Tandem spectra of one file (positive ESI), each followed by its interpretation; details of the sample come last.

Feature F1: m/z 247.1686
95.085 : 0.31 <C7H11+>
105.070 : 0.40 <C8H9+>
119.085 : 0.34 <C9H11+>
145.101 : 0.25 <C11H13+>
159.117 : 0.54 <C12H15+ (C4H8O2 lost)>
187.148 : 0.40 <C14H19+ (C2H4O2 lost)>
215.119 : 0.58
224.124 : 0.53
229.159 : 0.25 <C16H21O+ (H2O lost)>
247.169 : 1.00 <C16H23O2+ (precursor)>
Best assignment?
The ion is C16H23O2+. Eluted at 272 s.

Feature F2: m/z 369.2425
81.070 : 0.08 <C6H9+>
95.086 : 0.07 <C7H11+>
121.101 : 0.06 <C9H13+>
133.102 : 0.07 <C10H13+>
145.101 : 0.07 <C11H13+>
173.096 : 0.18 <C12H13O+>
175.112 : 0.10 <C12H15O+>
185.132 : 0.07 <C14H17+>
351.234 : 0.32
369.242 : 1.00 <C24H33O3+ (precursor)>
Best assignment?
The ion is C24H33O3+. Likely class: Steroids and steroid derivatives. Eluted at 288 s.
Candidates for C24H32O3 [M+H]+, with the chance of each: 0.10 3-Oxochola-1,4,6-trien-24-oic acid, CC(CCC(=O)O)C1CCC2C3C=CC4=CC(=O)C=CC4(C)C3CCC12C; 0.05 CC12CCC(O)CC1=CC(=O)C1C2CCC2(C)C(C3=CCCC3)C(=O)CC12; 0.03 CC1C2C3C=CC4=CC(=O)CCC4(C)C3CCC2(C)C2(CCC(=O)O2)C1C; 0.82 other

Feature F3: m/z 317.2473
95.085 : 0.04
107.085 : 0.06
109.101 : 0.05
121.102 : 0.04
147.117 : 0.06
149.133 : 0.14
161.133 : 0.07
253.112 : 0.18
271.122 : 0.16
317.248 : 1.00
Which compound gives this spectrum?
Ion C21H33O2+, likely [M+H]+ of C21H32O2; structure open. Eluted at 304 s.

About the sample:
Source: Rattus norvegicus
Acquired on: Q Exactive
Preparation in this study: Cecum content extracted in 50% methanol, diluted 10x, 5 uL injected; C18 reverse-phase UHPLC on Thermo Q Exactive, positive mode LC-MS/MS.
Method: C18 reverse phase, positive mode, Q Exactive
Material: cecum
Extract: 50% MeOH
Setting: site MI
Title: CMI - SEED - Cecum Metabolomics
